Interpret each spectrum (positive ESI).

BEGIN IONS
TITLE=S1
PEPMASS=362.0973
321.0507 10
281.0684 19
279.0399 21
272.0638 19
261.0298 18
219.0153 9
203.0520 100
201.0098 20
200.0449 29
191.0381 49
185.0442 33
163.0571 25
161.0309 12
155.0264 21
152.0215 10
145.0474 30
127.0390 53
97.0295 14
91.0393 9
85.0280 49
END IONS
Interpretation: Losses from the precursor: C6H10O5 to 200.0449. Low-mass fragments fit 127.0390 C6H7O3+, 91.0393 C3H7O3+, 85.0280 C4H5O2+. Elutes at 0.3 min.

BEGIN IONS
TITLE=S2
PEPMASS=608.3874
608.3847 17 C26H58NO14+ (precursor)
592.3570 10 C25H54NO14+ loss of CH4
591.3600 22 C26H55O14+ loss of NH3
503.3092 11 C25H45NO9+•
221.1377 10 C10H21O5+
177.1118 69 C8H17O4+
133.0861 100 C6H13O3+
89.0608 47
END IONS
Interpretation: [M+NH4]+ of C26H54O14, probably HO-PEG13-OH, OCCOCCOCCOCCOCCOCCOCCOCCOCCOCCOCCOCCOCCO. Confidence 0.83. Elutes at 3.9 min.
Chance of each structure for C26H54O14 [M+NH4]+: HO-PEG13-OH, OCCOCCOCCOCCOCCOCCOCCOCCOCCOCCOCCOCCOCCO: 0.83 | something else: 0.17

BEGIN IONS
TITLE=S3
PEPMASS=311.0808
311.0807 21 C12H15N4O4S+ (precursor)
245.1030 11 C12H13N4O2+ loss of H2O2S
230.0803 4
218.0230 8 C6H8N3O4S+ loss of C6H7N
173.0585 7
157.0787 6
157.0142 3
156.0766 100 C6H10N3O2+
156.0111 40 C6H6NO2S+
155.0682 7
154.0609 10 C6H8N3O2+
141.0526 4
127.0496 3
125.0576 3
110.0600 2
108.0441 29 C6H6NO+
92.0490 15 C6H6N+
END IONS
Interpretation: [M+H]+ of C12H14N4O4S, probably Sulfadimethoxine, COc1cc(NS(=O)(=O)c2ccc(N)cc2)nc(OC)n1. Class: Benzene and substituted derivatives. Confidence 0.79. Elutes at 4.3 min.
Chance of each structure for C12H14N4O4S [M+H]+: Sulfadimethoxine, COc1cc(NS(=O)(=O)c2ccc(N)cc2)nc(OC)n1: 0.79 | sulphamoprine, COc1cc(OC)nc(NS(=O)(=O)c2ccc(N)cc2)n1: 0.09 | Sulfadoxine, COc1ncnc(NS(=O)(=O)c2ccc(N)cc2)c1OC: 0.05 | something else: 0.07

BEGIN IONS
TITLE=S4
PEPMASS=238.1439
238.1442 12 C13H20NO3+ (precursor)
179.1251 7
178.1218 100 C11H16NO+ loss of C2H4O2
150.1313 5
148.0770 9
136.1101 19
109.0647 7 C7H9O+
END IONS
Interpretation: Likely formula C13H19NO3 ([M+H]+, ion C13H20NO3+). Confidence 0.86. Elutes at 5.4 min.

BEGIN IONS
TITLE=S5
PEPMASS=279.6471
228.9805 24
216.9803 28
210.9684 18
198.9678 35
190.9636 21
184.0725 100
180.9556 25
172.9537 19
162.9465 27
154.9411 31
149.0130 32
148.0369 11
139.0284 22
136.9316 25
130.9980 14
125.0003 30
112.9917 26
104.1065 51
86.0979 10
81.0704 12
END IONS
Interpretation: Unassigned. Elutes at 6.8 min.

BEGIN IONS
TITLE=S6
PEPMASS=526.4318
328.2028 18
327.2007 65 C14H31O8+
195.1190 10
177.1113 32
134.0898 9
133.0850 100
89.0589 36
END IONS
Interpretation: Likely formula C27H56O8 ([M+NH4]+, ion C27H60NO8+). Class: Organooxygen compounds. This scan alone may not settle the call. Confidence 0.73. Elutes at 8.1 min.
Chance of each structure for C27H56O8 [M+NH4]+: CCCCCCCCCCCCCOCCOCCOCCOCCOCCOCCOCCO: 0.13 | CC(C)CCCCCCCCCCOCCOCCOCCOCCOCCOCCOCCO: 0.11 | something else: 0.76

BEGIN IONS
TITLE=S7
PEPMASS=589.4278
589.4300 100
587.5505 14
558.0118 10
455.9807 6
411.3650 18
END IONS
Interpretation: Tentative composition C30H62NaO9+. This ion alone may not settle the call. Elutes at 8.5 min.

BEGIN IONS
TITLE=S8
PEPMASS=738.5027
738.5061 11 C39H74NNaO8P+ (precursor)
696.4706 3
695.4592 8 C37H69NaO8P+ loss of C2H5N
602.5234 25
601.5197 100
600.5071 18
599.5027 44 C37H68NaO4+
598.4911 5
597.4852 10 C37H66NaO4+
576.5073 5
575.5045 9 C37H67O4+
339.2899 3
313.2735 15 C19H37O3+
306.2787 4
265.2522 3
263.2364 4
239.2362 3
184.0727 13
164.0079 14 C2H8NNaO4P+
123.1168 3
121.1014 3
120.9665 5
END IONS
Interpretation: Tentative composition C39H74NNaO8P+. Class: Glycerophospholipids. Confidence 0.86. Elutes at 9.2 min.

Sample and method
Source given for the study: food metagenome
Instrument: maXis
Study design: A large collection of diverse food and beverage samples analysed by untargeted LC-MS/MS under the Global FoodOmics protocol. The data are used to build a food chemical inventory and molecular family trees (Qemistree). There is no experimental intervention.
Material: rotini, raw
Dataset: GFOP - subsets - Qemistree
Accession: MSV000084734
